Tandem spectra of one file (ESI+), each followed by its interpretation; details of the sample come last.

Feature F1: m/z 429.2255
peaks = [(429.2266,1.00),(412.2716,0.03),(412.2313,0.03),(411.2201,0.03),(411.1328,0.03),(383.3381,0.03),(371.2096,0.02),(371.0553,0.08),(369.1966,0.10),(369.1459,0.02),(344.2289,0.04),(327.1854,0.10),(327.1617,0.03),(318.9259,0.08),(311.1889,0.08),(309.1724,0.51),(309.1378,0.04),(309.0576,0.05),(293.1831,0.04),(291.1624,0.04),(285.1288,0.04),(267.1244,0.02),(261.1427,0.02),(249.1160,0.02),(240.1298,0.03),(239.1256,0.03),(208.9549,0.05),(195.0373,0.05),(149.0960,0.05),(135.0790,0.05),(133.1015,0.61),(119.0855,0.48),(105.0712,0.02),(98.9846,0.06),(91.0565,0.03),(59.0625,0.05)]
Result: By mass alone: 133.1015 C10H13+, 119.0855 C9H11+. tR 0.8 min.

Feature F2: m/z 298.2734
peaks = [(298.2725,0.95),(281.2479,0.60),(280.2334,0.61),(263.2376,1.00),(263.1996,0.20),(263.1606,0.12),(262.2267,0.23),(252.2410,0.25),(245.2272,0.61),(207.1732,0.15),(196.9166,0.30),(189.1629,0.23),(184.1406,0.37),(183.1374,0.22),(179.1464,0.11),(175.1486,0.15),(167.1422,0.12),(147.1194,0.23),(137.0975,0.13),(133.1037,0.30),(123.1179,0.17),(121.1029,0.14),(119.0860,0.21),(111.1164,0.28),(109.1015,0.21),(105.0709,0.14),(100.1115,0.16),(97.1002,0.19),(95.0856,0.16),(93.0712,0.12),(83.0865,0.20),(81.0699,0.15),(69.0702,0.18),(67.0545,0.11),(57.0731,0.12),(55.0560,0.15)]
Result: Composition C18H36NO2+; not identified further. tR 0.9 min.

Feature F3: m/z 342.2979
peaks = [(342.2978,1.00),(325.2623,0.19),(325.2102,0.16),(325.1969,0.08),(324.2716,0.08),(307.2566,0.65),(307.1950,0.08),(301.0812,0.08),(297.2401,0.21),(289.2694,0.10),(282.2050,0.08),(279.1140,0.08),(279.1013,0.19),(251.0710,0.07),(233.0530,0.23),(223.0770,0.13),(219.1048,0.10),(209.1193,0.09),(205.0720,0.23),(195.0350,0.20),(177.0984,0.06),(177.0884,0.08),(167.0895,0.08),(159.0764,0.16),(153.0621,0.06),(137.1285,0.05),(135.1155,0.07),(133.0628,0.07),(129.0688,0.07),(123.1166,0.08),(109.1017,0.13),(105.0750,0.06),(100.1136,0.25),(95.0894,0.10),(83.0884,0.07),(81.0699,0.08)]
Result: Neutral losses: C2H7N to 297.2401. By mass alone: 123.1166 C9H15+, 109.1017 C8H13+, 81.0699 C6H9+. tR 0.9 min.

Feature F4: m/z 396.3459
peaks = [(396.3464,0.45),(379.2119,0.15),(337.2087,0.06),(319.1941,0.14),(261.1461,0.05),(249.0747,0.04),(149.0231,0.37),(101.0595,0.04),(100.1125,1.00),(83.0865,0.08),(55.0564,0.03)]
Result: By mass alone: 100.1125 C6H14N+, 83.0865 C6H11+. tR 0.9 min.

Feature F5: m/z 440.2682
peaks = [(440.2672,0.91,"precursor"),(423.2709,0.21),(423.2415,0.55,"C20H39O7S+"),(422.2755,0.09),(405.2601,0.30),(387.3283,0.06),(381.1866,0.04),(380.2592,0.05),(369.3079,0.07),(362.1581,0.08),(339.2136,0.06),(337.2408,0.04,"C17H37O4S+"),(321.2070,0.05,"C19H29O4+"),(321.1342,0.11),(320.2281,0.04,"C16H34NO3S+"),(319.2043,0.10),(311.1151,0.51,"C12H23O7S+"),(303.2200,0.12,"C19H29NO2+•"),(302.2087,0.10),(277.1465,0.09,"C13H25O4S+"),(198.9907,0.69,"C4H7O7S+"),(195.0377,0.05),(180.9798,1.00,"C4H5O6S+"),(167.0426,0.08),(162.9701,0.04,"C4H3O5S+"),(149.0230,0.22,"C8H5O3+"),(129.1255,0.06),(117.0207,0.06),(113.1330,0.11,"C8H17+ from *CC(CC)CCCC"),(111.1198,0.04),(101.0242,0.08,"C4H5O3+"),(100.1143,0.20),(99.0074,0.12,"C4H3O3+"),(88.0794,0.07),(71.0866,0.20,"C5H11+"),(57.0712,0.14)]
Result: Likely Docusate, CCCCC(CC)COC(=O)CC(C(=O)OCC(CC)CCCC)S(=O)(=O)O (C20H38O7S, [M+NH4]+). Likely class: Fatty Acyls. tR 0.9 min.
Candidates for C20H38O7S [M+NH4]+, with the chance of each: Docusate, CCCCC(CC)COC(=O)CC(C(=O)OCC(CC)CCCC)S(=O)(=O)O 73%; 1,4-dioctoxy-1,4-dioxobutane-2-sulfonic acid, CCCCCCCCOC(=O)CC(C(=O)OCCCCCCCC)S(=O)(=O)O 4%; something else 23%

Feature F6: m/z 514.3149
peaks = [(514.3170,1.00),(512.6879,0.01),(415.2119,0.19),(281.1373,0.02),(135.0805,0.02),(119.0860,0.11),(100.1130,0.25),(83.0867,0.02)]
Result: By mass alone: 119.0860 C9H11+, 100.1130 C6H14N+, 83.0867 C6H11+. Tentative formulas, best first: C23H49NO9P+ 0.34; C30H44NO6+ 0.21. tR 0.9 min.

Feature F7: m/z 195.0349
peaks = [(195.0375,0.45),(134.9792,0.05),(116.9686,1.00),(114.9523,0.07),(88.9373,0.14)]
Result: Likely inorganic or metal-containing ion. tR 0.9 min.

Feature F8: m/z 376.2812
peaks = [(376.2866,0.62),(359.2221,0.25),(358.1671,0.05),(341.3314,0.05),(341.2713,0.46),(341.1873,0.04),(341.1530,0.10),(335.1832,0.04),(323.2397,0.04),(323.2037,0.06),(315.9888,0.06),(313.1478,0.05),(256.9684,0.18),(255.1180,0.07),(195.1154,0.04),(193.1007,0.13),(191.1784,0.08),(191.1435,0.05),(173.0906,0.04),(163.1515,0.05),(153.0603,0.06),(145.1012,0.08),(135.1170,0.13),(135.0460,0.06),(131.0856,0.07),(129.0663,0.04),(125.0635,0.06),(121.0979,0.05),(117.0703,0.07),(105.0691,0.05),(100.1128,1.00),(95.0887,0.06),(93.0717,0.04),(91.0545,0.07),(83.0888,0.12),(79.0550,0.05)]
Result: By mass alone: 145.1012 C11H13+, 135.1170 C10H15+, 131.0856 C10H11+, 117.0703 C9H9+, 100.1128 C6H14N+, 91.0545 C7H7+. tR 0.9 min.

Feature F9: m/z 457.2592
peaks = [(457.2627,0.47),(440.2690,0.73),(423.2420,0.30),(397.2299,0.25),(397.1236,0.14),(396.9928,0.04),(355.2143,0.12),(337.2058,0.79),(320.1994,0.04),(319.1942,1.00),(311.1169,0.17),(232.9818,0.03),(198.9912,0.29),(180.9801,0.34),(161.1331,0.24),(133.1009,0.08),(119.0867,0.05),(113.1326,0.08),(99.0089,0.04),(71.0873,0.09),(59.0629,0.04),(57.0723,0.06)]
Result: By mass alone: 161.1331 C12H17+, 133.1009 C10H13+, 119.0867 C9H11+, 113.1326 C8H17+. tR 0.9 min.

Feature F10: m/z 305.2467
peaks = [(305.2483,1.00,"precursor"),(287.2370,0.11,"C20H31O+"),(259.2043,0.03),(257.2662,0.12),(245.2259,0.04,"C18H29+"),(245.1512,0.03),(221.1525,0.03),(207.1380,0.05,"C13H19O2+"),(203.1760,0.02),(193.1225,0.08,"C12H17O2+"),(189.1287,0.04,"C13H17O+"),(179.1052,0.04),(175.1125,0.05,"C12H15O+"),(171.1174,0.03),(161.1332,0.02,"C12H17+"),(161.0961,0.07,"C11H13O+"),(157.0995,0.03),(149.0981,0.02),(147.1160,0.08),(135.1161,0.02,"C10H15+"),(133.1019,0.12,"C10H13+"),(131.0858,0.05,"C10H11+"),(129.0707,0.03,"C10H9+"),(121.1016,0.04,"C9H13+"),(119.0853,0.12,"C9H11+"),(117.0683,0.02),(114.0631,0.03),(113.0603,0.03,"C6H9O2+"),(107.0860,0.02,"C8H11+"),(105.0705,0.07,"C8H9+"),(93.0711,0.04,"C7H9+"),(91.0543,0.05,"C7H7+"),(81.0713,0.02),(79.0561,0.03),(77.0414,0.02),(67.0562,0.03)]
Result: Composition C20H33O2+; not identified further. tR 1.0 min.

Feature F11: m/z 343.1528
peaks = [(325.2010,0.05),(308.2731,0.21),(282.9741,0.04),(240.2320,0.11),(239.0058,0.05),(238.9993,0.07),(163.0753,1.00,"C10H11O2+"),(146.0610,0.03),(105.0344,0.34,"C7H5O+"),(77.0386,0.04),(68.0596,0.04),(59.0619,0.03)]
Result: Tentative composition C20H23O5+. This scan alone may not settle the call. tR 1.0 min.
Candidates for C20H22O5 [M+H]+, with the chance of each: Di(propylene glycol) dibenzoate, CC(COCC(C)OC(=O)c1ccccc1)OC(=O)c1ccccc1 38%; 2-(2-benzoyloxypropoxy)propyl benzoate, CC(COC(=O)c1ccccc1)OCC(C)OC(=O)c1ccccc1 5%; 3-(3-benzoyloxypropoxy)propyl benzoate, O=C(OCCCOCCCOC(=O)c1ccccc1)c1ccccc1 4%; 3-(2-benzoyloxypropoxy)propyl benzoate, CC(COCCCOC(=O)c1ccccc1)OC(=O)c1ccccc1 3%; something else 50%

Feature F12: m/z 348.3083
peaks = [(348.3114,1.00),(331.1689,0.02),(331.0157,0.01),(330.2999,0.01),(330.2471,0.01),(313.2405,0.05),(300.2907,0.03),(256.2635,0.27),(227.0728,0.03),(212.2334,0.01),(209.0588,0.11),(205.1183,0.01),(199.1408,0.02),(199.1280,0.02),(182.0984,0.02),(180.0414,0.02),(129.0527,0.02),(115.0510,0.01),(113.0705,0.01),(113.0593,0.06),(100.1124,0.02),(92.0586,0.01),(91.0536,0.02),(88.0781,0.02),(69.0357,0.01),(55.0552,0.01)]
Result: By mass alone: 100.1124 C6H14N+, 55.0552 C4H7+. tR 1.0 min.

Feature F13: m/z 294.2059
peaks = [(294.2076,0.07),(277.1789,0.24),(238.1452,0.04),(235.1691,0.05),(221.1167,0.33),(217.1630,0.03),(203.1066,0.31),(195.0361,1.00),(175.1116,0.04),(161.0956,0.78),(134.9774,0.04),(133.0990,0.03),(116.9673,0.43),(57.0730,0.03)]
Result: Composition C17H28NO3+; not identified further. Some main peaks are unassigned, so the spectrum may be mixed. tR 1.0 min.

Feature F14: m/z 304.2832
peaks = [(304.2852,1.00,"precursor"),(287.1492,0.02),(286.2726,0.02),(256.2632,0.28,"C16H34NO+"),(122.0809,0.02,"C4H12NO3+"),(118.0875,0.02,"C5H12NO2+"),(113.0600,0.10,"C6H9O2+"),(88.0765,0.03,"C4H10NO+"),(74.0612,0.01),(56.0514,0.01)]
Result: [M+H]+ of C17H37NO3; a weak lead is N,N-bis(2-hydroxyethyl)tridecan-1-amine oxide, CCCCCCCCCCCCC[N+]([O-])(CCO)CCO or something close to it. Likely class: Organonitrogen compounds. tR 1.0 min.
Candidates for C17H37NO3 [M+H]+, with the chance of each: N,N-bis(2-hydroxyethyl)tridecan-1-amine oxide, CCCCCCCCCCCCC[N+]([O-])(CCO)CCO 58%; something else 42%

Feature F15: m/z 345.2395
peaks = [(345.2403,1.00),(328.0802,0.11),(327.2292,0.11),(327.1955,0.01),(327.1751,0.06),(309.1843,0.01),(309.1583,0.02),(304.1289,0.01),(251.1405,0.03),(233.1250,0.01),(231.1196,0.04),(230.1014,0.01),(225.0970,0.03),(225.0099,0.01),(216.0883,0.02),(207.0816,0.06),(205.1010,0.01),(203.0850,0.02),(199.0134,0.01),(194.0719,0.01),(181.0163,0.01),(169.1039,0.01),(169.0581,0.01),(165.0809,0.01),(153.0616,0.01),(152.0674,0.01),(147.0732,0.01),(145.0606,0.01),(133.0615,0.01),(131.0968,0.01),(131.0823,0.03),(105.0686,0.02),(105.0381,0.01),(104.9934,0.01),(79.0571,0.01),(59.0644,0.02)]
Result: Neutral losses: H2O to 327.2292. By mass alone: 145.0606 C5H9N2O3+. tR 1.0 min.

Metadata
Organism or sample type: Homo sapiens
This injection: material: cultured liver cells; strain: Huh-7; method: positive mode QTOF
Project: Metabolomics Workbench ST000665 - GNPS - Nonalcoholic fatty liver disease (NAFLD) Studies
